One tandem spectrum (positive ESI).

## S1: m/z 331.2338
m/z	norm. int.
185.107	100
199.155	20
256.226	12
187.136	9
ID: Tentative formulas, best first: C15H31N4O4+ 0.32. Retention 2.7 min.

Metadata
Organism: Homo sapiens
MS platform: LTQ Orbitrap Velos
Sample: treatment: Ebola virus infection; material: hepatocarcinoma cell line cells; method: lipidomics LC-MS/MS positive mode, LTQ Orbitrap Velos; time: 48 h; extract: chloroform/methanol lipid phase (MPLEx)
Project: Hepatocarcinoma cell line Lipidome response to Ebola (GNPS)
Keywords: omics, lipidomics, Ebola
Repository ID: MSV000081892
